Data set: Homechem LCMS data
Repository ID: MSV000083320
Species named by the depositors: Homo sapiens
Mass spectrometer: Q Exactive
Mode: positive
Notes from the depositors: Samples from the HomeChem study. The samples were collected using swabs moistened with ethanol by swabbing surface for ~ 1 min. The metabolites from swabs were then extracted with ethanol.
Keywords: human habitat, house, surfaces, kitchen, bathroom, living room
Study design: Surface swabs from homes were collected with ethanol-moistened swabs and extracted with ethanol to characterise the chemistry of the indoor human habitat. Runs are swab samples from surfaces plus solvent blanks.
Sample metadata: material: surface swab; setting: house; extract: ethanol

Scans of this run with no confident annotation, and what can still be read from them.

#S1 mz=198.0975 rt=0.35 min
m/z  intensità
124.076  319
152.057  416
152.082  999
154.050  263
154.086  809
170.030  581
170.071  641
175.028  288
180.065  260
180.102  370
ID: Ion formula probably C6H16NO6+. A better scan would help confirm this.

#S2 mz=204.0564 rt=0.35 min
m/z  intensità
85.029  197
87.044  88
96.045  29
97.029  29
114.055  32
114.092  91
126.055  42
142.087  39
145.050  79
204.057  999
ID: Fragments with one fitting formula: 142.087 C7H12NO2+, 126.055 C6H8NO2+.

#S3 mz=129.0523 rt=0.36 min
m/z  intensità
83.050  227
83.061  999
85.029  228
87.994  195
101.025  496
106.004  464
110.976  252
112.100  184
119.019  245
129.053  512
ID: Fragments with one fitting formula: 85.029 C4H5O2+, 83.061 C4H7N2+.

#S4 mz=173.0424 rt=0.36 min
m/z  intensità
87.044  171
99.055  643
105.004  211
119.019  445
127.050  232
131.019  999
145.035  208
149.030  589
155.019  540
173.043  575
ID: Fragments with one fitting formula: 127.050 C5H7N2O2+, 99.055 C4H7N2O+, 87.044 C4H7O2+.

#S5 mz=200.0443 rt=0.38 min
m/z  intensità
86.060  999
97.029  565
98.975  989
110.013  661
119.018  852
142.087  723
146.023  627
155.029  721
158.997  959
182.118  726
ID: Fragments with one fitting formula: 97.029 C5H5O2+.

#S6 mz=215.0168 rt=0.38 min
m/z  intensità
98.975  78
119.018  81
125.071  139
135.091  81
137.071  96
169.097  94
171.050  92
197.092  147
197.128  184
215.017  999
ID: Ion formula probably C6H8NaO7+. A better scan would help confirm this.

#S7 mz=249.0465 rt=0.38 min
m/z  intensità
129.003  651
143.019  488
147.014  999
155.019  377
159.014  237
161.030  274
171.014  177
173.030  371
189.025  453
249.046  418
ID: Neutral losses: C2H4O2 to 189.025.

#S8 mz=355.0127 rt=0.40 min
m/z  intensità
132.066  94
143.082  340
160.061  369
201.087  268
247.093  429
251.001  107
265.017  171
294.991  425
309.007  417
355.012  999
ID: Neutral losses: CH2O2 to 309.007, C2H4O2 to 294.991. Fragments with one fitting formula: 143.082 C6H11N2O2+, 132.066 C5H10NO3+.

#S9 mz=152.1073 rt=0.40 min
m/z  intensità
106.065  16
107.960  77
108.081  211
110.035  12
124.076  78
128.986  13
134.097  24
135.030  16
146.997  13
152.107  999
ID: C9H14NO+; most likely C9H13NO as [M+H]+. No structure assigned.
Assigned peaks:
  m/z 152.107 precursor
  m/z 134.097 C9H12N+ loss of H2O
  m/z 124.076 C7H10NO+ loss of C2H4
  m/z 108.081 C7H10N+ loss of C2H4O
  m/z 106.065 C7H8N+ loss of C2H6O

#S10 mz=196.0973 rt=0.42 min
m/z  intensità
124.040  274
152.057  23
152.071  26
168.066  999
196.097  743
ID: C10H14NO3+; most likely C10H14NO3 as [M]+. No structure assigned.
Assigned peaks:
  m/z 196.097 precursor
  m/z 168.066 C8H10NO3+ loss of C2H4
  m/z 124.040 C6H6NO2+ loss of C4H8O
Possible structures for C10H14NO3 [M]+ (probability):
  CCOC(=O)c1ccc[n+](CCO)c1 (in silico), p=17%
  CCOC(=O)c1cc[n+](CCO)cc1 (in silico), p=4%
  none of these, p=79%

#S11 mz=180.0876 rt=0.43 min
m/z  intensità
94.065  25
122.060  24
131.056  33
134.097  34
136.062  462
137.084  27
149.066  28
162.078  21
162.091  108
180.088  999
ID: Ion formula probably C7H10N5O+.
Assigned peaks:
  m/z 180.088 precursor
  m/z 162.078 C7H8N5+ loss of H2O
  m/z 136.062 C5H6N5+ loss of C2H4O
Possible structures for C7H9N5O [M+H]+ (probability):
  2-(6-aminopurin-9-yl)ethanol, Nc1ncnc2c1ncn2CCO, p=29%
  2-(6-imino-7H-purin-1-yl)ethanol, N=c1c2[nH]cnc2ncn1CCO, p=11%
  none of these, p=60%

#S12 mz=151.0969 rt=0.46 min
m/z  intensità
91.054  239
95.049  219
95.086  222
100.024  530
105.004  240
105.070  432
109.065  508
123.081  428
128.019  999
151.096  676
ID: Ion formula probably C6H15O4+. Much of the strong signal is not assigned to this ion.

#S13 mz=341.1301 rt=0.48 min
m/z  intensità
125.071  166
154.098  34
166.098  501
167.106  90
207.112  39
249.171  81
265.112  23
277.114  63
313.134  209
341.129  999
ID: Neutral losses: CH2O2 + H2O to 277.114. Fragments with one fitting formula: 125.071 C6H9N2O+.

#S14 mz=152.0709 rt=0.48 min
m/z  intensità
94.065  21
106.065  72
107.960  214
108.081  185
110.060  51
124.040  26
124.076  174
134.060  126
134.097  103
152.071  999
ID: Composition C8H10NO2+; not identified further.
Assigned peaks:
  m/z 152.071 precursor
  m/z 134.060 C8H8NO+ loss of H2O
  m/z 124.076 C7H10NO+ loss of CO
  m/z 124.040 C6H6NO2+ loss of C2H4
  m/z 110.060 C6H8NO+ loss of C2H2O
  m/z 108.081 C7H10N+ loss of CO2
  m/z 106.065 C7H8N+ loss of CH2O2
  m/z 94.065 C6H8N+ loss of C2H2O2
Possible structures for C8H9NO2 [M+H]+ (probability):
  Acetaminophen, CC(=O)Nc1ccc(O)cc1, p=36%
  none of these, p=64%

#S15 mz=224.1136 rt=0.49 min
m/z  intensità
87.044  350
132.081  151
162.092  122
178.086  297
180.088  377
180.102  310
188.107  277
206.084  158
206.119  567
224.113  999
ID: Composition C8H18NO6+; not identified further. A better scan would help confirm this.

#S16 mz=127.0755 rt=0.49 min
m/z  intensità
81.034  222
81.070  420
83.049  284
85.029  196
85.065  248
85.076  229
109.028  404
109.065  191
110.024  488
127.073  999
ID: Neutral losses: C2H2O to 85.065, C3H6 to 85.029, CH2O2 to 81.070, C2H6O to 81.034. Fragments with one fitting formula: 109.065 C7H9O+, 85.076 C4H9N2+, 85.065 C5H9O+, 85.029 C4H5O2+, 83.049 C5H7O+, 81.070 C6H9+, 81.034 C5H5O+.

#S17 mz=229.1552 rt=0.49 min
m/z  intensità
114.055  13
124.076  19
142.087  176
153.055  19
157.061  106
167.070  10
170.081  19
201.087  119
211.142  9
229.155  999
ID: Ion formula probably C11H21N2O3+.
Assigned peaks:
  m/z 229.155 precursor
  m/z 170.081 C8H12NO3+ loss of C3H9N
  m/z 157.061 C6H9N2O3+ loss of C5H12
  m/z 142.087 C7H12NO2+ loss of C4H9NO
  m/z 124.076 C7H10NO+ loss of C4H11NO2
  m/z 114.055 C5H8NO2+ loss of C6H13NO

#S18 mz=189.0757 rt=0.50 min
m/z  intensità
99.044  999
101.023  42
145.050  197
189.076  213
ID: Ion formula probably C8H13O5+.
Assigned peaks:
  m/z 189.076 precursor
  m/z 145.050 C6H9O4+ loss of C2H4O
  m/z 101.023 C4H5O3+ loss of C4H8O2
  m/z 99.044 C5H7O2+ loss of C3H6O3
Possible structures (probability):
  1,4,7-trioxacycloundecane-8,11-dione, O=C1CCC(=O)OCCOCCO1 as [M+H]+, p=30%
  bis(2-hydroxyethyl) butanedioate, O=C(CCC(=O)OCCO)OCCO as [M+H-H2O]+, p=9%
  none of these, p=61%

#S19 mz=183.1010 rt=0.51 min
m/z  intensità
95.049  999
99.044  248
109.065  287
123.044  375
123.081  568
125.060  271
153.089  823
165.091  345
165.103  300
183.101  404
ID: C10H15O3+; most likely C10H14O3 as [M+H]+. No structure assigned.
Assigned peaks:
  m/z 183.101 precursor
  m/z 165.091 C10H13O2+ loss of H2O
  m/z 125.060 C7H9O2+ loss of C3H6O
  m/z 123.044 C7H7O2+ loss of C3H8O
  m/z 109.065 C7H9O+ loss of C3H6O2
  m/z 99.044 C5H7O2+ loss of C5H8O
  m/z 95.049 C6H7O+ loss of C4H8O2

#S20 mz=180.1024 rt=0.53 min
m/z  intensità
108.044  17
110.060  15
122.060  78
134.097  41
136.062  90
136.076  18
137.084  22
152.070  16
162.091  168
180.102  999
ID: C10H14NO2+; most likely C10H13NO2 as [M+H]+. No structure assigned.
Assigned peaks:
  m/z 180.102 precursor
  m/z 162.091 C10H12NO+ loss of H2O
  m/z 152.070 C8H10NO2+ loss of C2H4
  m/z 137.084 C8H11NO+•
  m/z 136.076 C8H10NO+ loss of C2H4O
  m/z 134.097 C9H12N+ loss of CH2O2
  m/z 122.060 C7H8NO+ loss of C3H6O
  m/z 110.060 C6H8NO+ loss of C4H6O
  m/z 108.044 C6H6NO+ loss of C4H8O
Possible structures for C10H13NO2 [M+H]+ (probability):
  Maltoxazine, O=C1CCC2=C1N1CCCC1OC2, p=6%
  CC(O)=C1CC(=O)C2=C1CCCN2, p=4%
  none of these, p=90%

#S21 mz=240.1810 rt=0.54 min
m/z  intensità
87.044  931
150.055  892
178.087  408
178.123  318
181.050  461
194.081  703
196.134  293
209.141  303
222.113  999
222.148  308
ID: Composition C10H26NO5+; not identified further. A better scan would help confirm this.

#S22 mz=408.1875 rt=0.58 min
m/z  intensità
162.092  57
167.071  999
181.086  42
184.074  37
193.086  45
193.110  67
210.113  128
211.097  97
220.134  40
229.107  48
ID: Ion formula probably C17H30NO10+.
Assigned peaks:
  m/z 229.107 C11H17O5+ loss of C6H13NO5
  m/z 220.134 C13H18NO2+ loss of C4H12O8
  m/z 211.097 C11H15O4+ loss of C6H15NO6
  m/z 210.113 C11H16NO3+ loss of C6H14O7
  m/z 193.086 C11H13O3+
  m/z 181.086 C10H13O3+
  m/z 167.071 C9H11O3+
  m/z 162.092 C10H12NO+
Possible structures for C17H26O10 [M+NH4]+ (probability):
  COc1cc(CC(O)CO)cc(OC)c1OC1OC(CO)C(O)C(O)C1O, p=21%
  none of these, p=79%

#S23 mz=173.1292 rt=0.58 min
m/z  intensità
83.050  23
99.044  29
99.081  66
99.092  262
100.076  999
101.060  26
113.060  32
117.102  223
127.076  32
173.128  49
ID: [M+H]+ of C8H16N2O2; best candidate, uncertain: N-[2-(propanoylamino)ethyl]propanamide, CCC(=O)NCCNC(=O)CC. Likely class: Carboxylic acids and derivatives.
Assigned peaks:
  m/z 173.128 precursor
  m/z 117.102 C5H13N2O+ loss of C3H4O
  m/z 100.076 C5H10NO+ loss of C3H7NO
  m/z 99.092 C5H11N2+ loss of C3H6O2
  m/z 99.081 C6H11O+ loss of C2H6N2O
Possible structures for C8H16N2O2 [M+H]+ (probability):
  N-[2-(propanoylamino)ethyl]propanamide, CCC(=O)NCCNC(=O)CC, p=52%
  none of these, p=48%

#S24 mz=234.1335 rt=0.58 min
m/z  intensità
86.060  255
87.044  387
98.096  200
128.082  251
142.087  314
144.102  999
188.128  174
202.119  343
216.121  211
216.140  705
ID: C10H20NO5+; most likely C10H19NO5 as [M+H]+. No structure assigned. A better scan would help confirm this.
Assigned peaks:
  m/z 188.128 C9H18NO3+ loss of CH2O2
  m/z 144.102 C7H14NO2+ loss of C3H6O3
  m/z 142.087 C7H12NO2+ loss of C3H8O3
  m/z 98.096 C6H12N+ loss of C4H8O5
  m/z 87.044 C4H7O2+ loss of C6H13NO3
  m/z 86.060 C4H8NO+ loss of C6H12O4
Possible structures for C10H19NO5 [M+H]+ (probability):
  Hopantenic acid, CC(C)(CO)C(O)C(=O)NCCCC(=O)O, p=9%
  CC(O)C(NC(=O)CCCCCO)C(=O)O (in silico), p=5%
  none of these, p=86%

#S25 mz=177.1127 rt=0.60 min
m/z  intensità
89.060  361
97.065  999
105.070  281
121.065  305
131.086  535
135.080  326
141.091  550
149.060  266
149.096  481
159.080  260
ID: Neutral losses: 2 H2O to 141.091. Fragments with one fitting formula: 89.060 C4H9O2+. Possible markers: 89.060 (polyethylene glycol unit).

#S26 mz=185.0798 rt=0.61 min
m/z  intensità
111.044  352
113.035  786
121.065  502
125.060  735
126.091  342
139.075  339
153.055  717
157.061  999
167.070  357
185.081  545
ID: Ion formula probably C9H13O4+.
Assigned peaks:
  m/z 185.081 precursor
  m/z 167.070 C9H11O3+ loss of H2O
  m/z 153.055 C8H9O3+ loss of CH4O
  m/z 139.075 C8H11O2+ loss of CH2O2
  m/z 125.060 C7H9O2+ loss of C2H4O2
  m/z 121.065 C8H9O+ loss of CH2O2 + H2O
  m/z 111.044 C6H7O2+ loss of C3H6O2

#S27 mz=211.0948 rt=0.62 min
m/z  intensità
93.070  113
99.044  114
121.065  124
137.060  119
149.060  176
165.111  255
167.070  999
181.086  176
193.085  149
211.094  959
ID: Ion formula probably C9H16NaO4+. A better scan would help confirm this.

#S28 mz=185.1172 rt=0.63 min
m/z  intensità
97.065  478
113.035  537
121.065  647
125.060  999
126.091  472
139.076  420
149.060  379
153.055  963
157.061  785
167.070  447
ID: C10H17O3+; most likely C10H16O3 as [M+H]+. No structure assigned. A better scan would help confirm this.
Assigned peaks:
  m/z 139.076 C8H11O2+ loss of C2H6O
  m/z 125.060 C7H9O2+ loss of C3H8O
  m/z 121.065 C8H9O+ loss of C2H8O2
  m/z 97.065 C6H9O+ loss of C4H8O2

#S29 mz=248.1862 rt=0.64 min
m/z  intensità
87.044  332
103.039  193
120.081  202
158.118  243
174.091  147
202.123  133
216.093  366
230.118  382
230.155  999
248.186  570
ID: Ion formula probably C12H26NO4+. A better scan would help confirm this.

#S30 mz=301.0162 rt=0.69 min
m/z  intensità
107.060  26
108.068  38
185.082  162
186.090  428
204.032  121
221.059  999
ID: Neutral losses: SO3 to 221.059. Formula candidates: C10H10ClN4O3S+ (score 0.45, explains 95%).

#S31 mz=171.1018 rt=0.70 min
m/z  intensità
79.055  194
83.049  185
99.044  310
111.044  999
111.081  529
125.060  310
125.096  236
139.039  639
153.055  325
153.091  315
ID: C9H15O3+; most likely C9H14O3 as [M+H]+. No structure assigned.
Assigned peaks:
  m/z 153.091 C9H13O2+ loss of H2O
  m/z 125.060 C7H9O2+ loss of C2H6O
  m/z 111.081 C7H11O+ loss of C2H4O2
  m/z 111.044 C6H7O2+ loss of C3H8O
  m/z 99.044 C5H7O2+ loss of C4H8O
  m/z 83.049 C5H7O+ loss of C4H8O2
  m/z 79.055 C6H7+ loss of C3H8O3

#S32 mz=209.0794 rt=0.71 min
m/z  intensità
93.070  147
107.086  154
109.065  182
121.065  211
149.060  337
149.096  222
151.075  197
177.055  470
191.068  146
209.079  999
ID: C9H14NaO4+; most likely C9H14O4 as [M+Na]+. No structure assigned. This ion alone may not settle the call.
Assigned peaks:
  m/z 209.079 precursor
  m/z 191.068 C9H12NaO3+ loss of H2O
  m/z 151.075 C9H11O2+ loss of H3NaO2
  m/z 149.060 C9H9O2+ loss of H5NaO2
  m/z 121.065 C8H9O+ loss of CH5NaO3
  m/z 109.065 C7H9O+ loss of C2H5NaO3
  m/z 107.086 C8H11+ loss of CH3NaO4
  m/z 93.070 C7H9+ loss of C2H5NaO4

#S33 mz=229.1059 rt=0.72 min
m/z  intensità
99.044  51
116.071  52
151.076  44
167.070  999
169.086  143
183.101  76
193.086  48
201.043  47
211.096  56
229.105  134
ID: Ion formula probably C9H18NaO5+. This ion alone may not settle the call.

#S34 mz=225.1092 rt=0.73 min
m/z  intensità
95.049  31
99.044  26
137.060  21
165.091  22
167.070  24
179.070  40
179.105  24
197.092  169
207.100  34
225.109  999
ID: Ion formula probably C10H18NaO4+. A better scan would help confirm this.
